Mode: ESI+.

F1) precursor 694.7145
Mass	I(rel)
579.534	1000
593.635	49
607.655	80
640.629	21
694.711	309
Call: Reads as inorganic or metal-containing ion. Confidence 0.80. Retention time: 561 s.

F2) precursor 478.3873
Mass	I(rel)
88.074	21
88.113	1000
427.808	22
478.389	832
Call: The ion is C29H52NO4+. A better scan would help confirm this. Retention time: 518 s.

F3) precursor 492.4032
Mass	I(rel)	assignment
102.128	1000	C6H16N+
149.028	30
363.185	74
369.013	29
398.429	22
474.497	36
475.187	24
475.308	42
492.405	562	C30H54NO4+ (precursor)
Call: Tentative composition C30H54NO4+. A better scan would help confirm this. Confidence 0.72. Retention time: 543 s.

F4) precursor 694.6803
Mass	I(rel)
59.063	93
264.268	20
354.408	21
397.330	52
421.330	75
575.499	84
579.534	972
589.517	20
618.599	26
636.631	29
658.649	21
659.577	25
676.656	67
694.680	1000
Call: Reads as inorganic or metal-containing ion. A better scan would help confirm this. Confidence 0.78. Retention time: 523 s.

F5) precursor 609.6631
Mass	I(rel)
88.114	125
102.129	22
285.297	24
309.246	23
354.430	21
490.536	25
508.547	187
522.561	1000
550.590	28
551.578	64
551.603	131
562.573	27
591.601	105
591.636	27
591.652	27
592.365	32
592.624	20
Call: Reads as inorganic or metal-containing ion. A better scan would help confirm this. Confidence 0.78. Retention time: 518 s.

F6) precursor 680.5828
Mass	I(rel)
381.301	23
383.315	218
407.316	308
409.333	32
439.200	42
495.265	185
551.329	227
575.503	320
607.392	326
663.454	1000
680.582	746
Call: The ion is C41H78NO6+. Some main peaks are unassigned, so the spectrum may be mixed. Retention time: 511 s.

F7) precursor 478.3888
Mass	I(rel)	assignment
88.113	1000	C5H14N+
478.386	816	C29H52NO4+ (precursor)
Call: Tentative composition C29H52NO4+. Class: Steroids and steroid derivatives. Confidence 0.81. Retention time: 543 s.

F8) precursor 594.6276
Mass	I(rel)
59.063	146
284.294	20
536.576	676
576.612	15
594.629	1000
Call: Reads as inorganic or metal-containing ion. Confidence 0.80. Retention time: 526 s.

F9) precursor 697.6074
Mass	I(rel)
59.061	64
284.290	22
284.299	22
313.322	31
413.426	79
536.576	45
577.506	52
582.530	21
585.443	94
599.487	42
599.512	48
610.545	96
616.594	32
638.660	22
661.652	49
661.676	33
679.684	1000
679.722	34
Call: Tentative composition C41H81N2O6+. This ion alone may not settle the call. Retention time: 528 s.

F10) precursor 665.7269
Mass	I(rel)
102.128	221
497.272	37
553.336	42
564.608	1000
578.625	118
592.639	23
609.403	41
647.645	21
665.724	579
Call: Fragments with one fitting formula: 102.128 C6H16N+. Tentative formulas, best first: C44H93N2O+ (61% of fragment height). Retention time: 556 s.

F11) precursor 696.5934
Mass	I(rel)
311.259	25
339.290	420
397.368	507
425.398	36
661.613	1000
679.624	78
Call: Tentative composition C45H78NO4+. A better scan would help confirm this. Retention time: 557 s.

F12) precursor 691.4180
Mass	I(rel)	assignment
59.063	26
301.143	282
354.406	24
369.337	22
370.331	55
413.266	1000	C24H38NaO4+
656.568	30
674.582	40
674.607	23
691.420	286	C40H60NaO8+ (precursor)
Call: Tentative composition C40H60NaO8+. Confidence 0.65. Retention time: 515 s.

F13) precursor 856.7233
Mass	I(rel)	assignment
184.072	25
264.268	93	C18H34N+
646.648	59	C43H84NO2+
658.648	321	C44H84NO2+
660.665	37
676.659	396	C44H86NO3+
694.667	40
838.713	1000	C50H96NO8+ (H2O lost)
856.719	562	C50H98NO9+ (precursor)
Call: A weak lead: HexCer 44:1;O3, C50H97NO9, [M+H]+. Confidence 0.50. Retention time: 520 s.

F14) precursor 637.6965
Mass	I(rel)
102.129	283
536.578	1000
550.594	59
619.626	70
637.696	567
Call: Reads as inorganic or metal-containing ion. Confidence 0.80. Retention time: 528 s.

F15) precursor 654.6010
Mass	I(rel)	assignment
59.061	36
284.292	70
286.272	30
325.282	43
339.285	344
341.310	108	C24H39N+•
353.303	100
353.320	78	C26H41+
355.323	230
383.349	58
413.279	36
595.622	180
596.581	29
596.627	441
619.567	1000	C40H75O4+ (H2O + NH3 lost)
619.655	59
636.579	30
636.623	88
636.649	119
Call: The ion is C40H80NO5+. Class: Glycerolipids. A better scan would help confirm this. Confidence 0.92. Retention time: 523 s.

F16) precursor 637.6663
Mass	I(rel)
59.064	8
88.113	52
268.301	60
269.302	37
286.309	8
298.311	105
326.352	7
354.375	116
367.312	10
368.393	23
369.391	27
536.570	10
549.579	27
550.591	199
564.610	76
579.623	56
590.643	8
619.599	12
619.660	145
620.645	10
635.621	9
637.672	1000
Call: Tentative composition C42H86NO2+. The selected precursor is its M+1 isotope peak. Confidence 0.54. Retention time: 561 s.

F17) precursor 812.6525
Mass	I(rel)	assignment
184.072	16
207.997	13
264.268	101	C18H34N+
282.278	12
339.287	22
390.277	40
392.293	38
393.337	14
395.351	11
421.367	87	C27H49O3+
423.384	103	C27H51O3+
474.369	19	C26H53NO4P+
546.390	10
602.623	11
614.623	47	C42H80NO+
627.536	43
632.634	209	C42H82NO2+
650.643	43	C42H84NO3+
671.633	83	C45H83O3+
794.687	467
812.663	1000	C47H91NO7P+ (precursor)
Call: The ion is C47H91NO7P+. Confidence 0.93. Retention time: 524 s.

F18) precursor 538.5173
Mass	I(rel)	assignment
146.081	6	C6H12NO3+
260.137	6
282.276	9
282.315	11	C19H40N+
296.302	6
324.362	7	C22H46N+
338.370	23
354.380	6
354.410	13	C24H52N+
380.383	8
408.393	11
426.395	123	C26H52NO3+
480.267	7
492.550	63
520.508	11	C34H66NO2+ (H2O lost)
520.562	16
538.519	1000	C34H68NO3+ (precursor)
Call: Tentative composition C34H68NO3+. A better scan would help confirm this. Confidence 0.70. Retention time: 522 s.

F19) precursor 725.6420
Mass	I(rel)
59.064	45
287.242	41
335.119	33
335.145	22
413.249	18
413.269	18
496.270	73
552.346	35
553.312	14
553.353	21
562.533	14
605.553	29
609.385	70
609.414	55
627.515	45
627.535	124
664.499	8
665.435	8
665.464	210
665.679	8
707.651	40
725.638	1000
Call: The ion is C43H85N2O6+. This ion alone may not settle the call. Retention time: 551 s.

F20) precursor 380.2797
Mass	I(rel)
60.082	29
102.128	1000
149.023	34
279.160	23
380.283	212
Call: Fragments with one fitting formula: 102.128 C6H16N+. Tentative formulas, best first: C22H38NO4+ (77% of fragment height). If right, neutral C22H37NO4, [M+H]+. Retention time: 522 s.

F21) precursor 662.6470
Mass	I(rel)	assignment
252.269	32
264.268	278	C18H34N+
265.266	25
282.299	29
293.307	25
341.309	61
361.268	32
384.424	52
604.620	25
626.634	84
627.565	39
644.635	1000	C43H82NO2+ (H2O lost)
645.560	61
645.588	61
Call: A weak lead: Cer 43:2;O2, C43H83NO3, [M+H]+. Confidence 0.50. Retention time: 523 s.

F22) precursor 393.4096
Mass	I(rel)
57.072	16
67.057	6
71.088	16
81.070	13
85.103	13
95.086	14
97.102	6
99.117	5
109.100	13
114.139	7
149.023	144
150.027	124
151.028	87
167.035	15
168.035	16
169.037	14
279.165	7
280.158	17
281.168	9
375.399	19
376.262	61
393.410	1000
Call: Neutral losses: H2O to 375.399. Fragments with one fitting formula: 95.086 C7H11+, 81.070 C6H9+. Retention time: 519 s.

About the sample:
Organism: Mus musculus
Treatment: control diet
Strain: C57BL/6
Material: dorsal root ganglia
Time: 24 weeks of age
Project: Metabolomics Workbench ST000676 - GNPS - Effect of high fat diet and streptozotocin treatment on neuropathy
